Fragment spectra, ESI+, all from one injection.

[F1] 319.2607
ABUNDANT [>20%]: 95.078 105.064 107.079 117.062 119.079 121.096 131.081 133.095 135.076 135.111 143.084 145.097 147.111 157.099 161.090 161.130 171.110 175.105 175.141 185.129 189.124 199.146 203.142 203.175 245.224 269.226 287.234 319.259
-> Best ion formula, uncertain: C21H35O2+. This scan alone may not settle the call. Much of the strong signal is not assigned to this ion. RT 7.9 min.

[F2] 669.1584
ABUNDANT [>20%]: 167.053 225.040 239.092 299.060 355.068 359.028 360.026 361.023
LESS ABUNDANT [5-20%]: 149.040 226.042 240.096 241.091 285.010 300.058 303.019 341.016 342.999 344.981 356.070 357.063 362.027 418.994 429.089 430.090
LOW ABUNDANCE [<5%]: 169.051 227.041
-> Reads as siloxane background ion. This scan alone may not settle the call. (p = 0.93). RT 8.5 min.

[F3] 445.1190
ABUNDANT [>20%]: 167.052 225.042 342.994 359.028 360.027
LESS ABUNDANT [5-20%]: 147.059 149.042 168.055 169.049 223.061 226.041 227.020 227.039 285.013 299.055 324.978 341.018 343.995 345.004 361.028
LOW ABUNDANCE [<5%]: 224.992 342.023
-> Reads as siloxane background ion. (p = 0.95). RT 8.5 min.

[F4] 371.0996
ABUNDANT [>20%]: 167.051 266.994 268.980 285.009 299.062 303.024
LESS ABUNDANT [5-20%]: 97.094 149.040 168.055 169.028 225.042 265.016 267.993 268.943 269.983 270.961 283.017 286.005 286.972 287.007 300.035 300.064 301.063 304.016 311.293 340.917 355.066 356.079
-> Reads as siloxane background ion. (p = 0.95). RT 8.5 min.

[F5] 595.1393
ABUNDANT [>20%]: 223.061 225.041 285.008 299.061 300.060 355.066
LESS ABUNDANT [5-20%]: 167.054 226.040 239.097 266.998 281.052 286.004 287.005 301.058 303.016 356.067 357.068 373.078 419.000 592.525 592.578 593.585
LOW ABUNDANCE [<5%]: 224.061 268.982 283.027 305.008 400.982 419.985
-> Reads as siloxane background ion. (p = 0.95). RT 8.7 min.

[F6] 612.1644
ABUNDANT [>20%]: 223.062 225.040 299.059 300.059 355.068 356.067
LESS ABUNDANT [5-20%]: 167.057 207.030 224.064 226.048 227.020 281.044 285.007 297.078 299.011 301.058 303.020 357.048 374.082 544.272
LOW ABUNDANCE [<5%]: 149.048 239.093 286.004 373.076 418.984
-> Reads as siloxane background ion. (p = 0.95). RT 8.7 min.

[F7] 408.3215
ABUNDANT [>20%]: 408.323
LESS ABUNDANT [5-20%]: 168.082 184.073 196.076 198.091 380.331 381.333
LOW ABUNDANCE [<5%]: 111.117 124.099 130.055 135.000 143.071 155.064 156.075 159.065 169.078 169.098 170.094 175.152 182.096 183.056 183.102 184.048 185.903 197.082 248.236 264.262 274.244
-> Best ion formula, uncertain: C21H47NO4P+. RT 8.8 min.

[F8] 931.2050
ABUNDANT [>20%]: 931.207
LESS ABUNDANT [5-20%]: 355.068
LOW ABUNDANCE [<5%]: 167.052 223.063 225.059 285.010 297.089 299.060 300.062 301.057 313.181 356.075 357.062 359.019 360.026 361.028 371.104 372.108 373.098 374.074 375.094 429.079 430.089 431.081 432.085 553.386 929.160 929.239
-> Reads as siloxane background ion. This scan alone may not settle the call. (p = 0.93). RT 8.8 min.

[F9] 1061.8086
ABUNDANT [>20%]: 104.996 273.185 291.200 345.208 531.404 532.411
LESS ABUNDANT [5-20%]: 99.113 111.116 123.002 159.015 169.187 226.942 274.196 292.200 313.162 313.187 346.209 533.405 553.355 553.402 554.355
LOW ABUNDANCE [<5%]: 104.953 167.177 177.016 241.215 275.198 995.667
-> Best ion formula, uncertain: C60H117O10S2+. Much of the strong signal is not assigned to this ion. RT 8.9 min.

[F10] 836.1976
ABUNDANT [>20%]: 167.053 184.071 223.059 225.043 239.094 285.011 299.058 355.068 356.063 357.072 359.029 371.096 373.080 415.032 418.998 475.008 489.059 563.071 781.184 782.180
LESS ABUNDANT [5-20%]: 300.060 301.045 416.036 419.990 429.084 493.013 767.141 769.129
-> Reads as siloxane background ion. (p = 0.95). RT 9.0 min.

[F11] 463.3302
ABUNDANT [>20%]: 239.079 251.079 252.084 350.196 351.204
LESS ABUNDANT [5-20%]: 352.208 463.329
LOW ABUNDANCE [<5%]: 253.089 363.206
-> Tentatively 1,4-bis(octylamino)anthracene-9,10-dione, CCCCCCCCNc1ccc(NCCCCCCCC)c2c1C(=O)c1ccccc1C2=O or a related isomer (C30H42N2O2, [M+H]+). (p = 0.52). RT 9.0 min.
Chance of each structure for C30H42N2O2 [M+H]+: 1,4-bis(octylamino)anthracene-9,10-dione, CCCCCCCCNc1ccc(NCCCCCCCC)c2c1C(=O)c1ccccc1C2=O 26%; 1,4-bis(2-ethylhexylamino)anthracene-9,10-dione, CCCCC(CC)CNc1ccc(NCC(CC)CCCC)c2c1C(=O)c1ccccc1C2=O 26%; not listed 48%
Peak formulas, by exact mass: 239.079 = C14H11N2O2+; 251.079 = C15H11N2O2+; 350.196 = C22H26N2O2+•; 351.204 = C22H27N2O2+; 363.206 = C23H27N2O2+; 463.329 = C30H43N2O2+ (precursor)

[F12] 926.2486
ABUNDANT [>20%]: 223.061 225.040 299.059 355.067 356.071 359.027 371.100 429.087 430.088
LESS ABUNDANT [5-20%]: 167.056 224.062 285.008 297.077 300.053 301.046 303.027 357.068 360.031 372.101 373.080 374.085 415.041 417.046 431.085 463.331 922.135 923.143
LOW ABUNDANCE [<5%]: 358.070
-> Reads as siloxane background ion. (p = 0.95). RT 9.0 min.

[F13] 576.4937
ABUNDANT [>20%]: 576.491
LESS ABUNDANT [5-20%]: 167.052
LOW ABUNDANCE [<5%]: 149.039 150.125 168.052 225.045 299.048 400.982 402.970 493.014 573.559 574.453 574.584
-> The ion is C34H67NNaO4+. Another ion of the same compound would help confirm this. RT 9.0 min.

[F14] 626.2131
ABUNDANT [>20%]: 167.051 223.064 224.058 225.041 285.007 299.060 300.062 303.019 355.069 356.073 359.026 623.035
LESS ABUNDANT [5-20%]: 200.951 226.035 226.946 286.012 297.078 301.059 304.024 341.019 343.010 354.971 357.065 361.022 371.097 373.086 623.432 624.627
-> Reads as siloxane background ion. (p = 0.95). RT 9.1 min.

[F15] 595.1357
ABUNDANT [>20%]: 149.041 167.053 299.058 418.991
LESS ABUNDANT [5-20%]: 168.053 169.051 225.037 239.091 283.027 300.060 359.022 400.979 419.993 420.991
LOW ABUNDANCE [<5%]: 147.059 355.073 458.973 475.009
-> Reads as siloxane background ion. (p = 0.95). RT 9.1 min.

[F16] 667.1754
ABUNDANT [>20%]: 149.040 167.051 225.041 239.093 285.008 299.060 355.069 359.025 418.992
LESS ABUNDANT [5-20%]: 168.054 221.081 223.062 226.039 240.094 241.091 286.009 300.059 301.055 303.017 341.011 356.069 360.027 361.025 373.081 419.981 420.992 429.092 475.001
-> Reads as siloxane background ion. (p = 0.95). RT 9.1 min.

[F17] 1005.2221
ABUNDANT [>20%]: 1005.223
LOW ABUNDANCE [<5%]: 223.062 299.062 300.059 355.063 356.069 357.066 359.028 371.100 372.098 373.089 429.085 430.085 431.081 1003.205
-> Reads as siloxane background ion. (p = 0.95). RT 9.4 min.

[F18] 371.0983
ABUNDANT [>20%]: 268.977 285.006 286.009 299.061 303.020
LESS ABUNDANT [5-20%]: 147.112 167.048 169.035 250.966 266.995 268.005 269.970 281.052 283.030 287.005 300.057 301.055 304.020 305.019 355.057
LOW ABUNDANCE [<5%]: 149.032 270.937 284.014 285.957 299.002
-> Reads as siloxane background ion. (p = 0.95). RT 9.5 min.

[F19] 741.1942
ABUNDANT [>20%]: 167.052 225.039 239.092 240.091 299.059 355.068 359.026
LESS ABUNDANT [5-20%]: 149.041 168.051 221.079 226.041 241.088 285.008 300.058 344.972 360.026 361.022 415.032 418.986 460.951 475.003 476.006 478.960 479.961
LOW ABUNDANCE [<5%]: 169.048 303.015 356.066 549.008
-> Reads as siloxane background ion. (p = 0.95). RT 9.5 min.

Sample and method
Source given for the study: animalia
Acquired on: maXis
Preparation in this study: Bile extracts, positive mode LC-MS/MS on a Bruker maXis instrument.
Method: positive mode LC-MS/MS, maXis
Material: bile
Dataset: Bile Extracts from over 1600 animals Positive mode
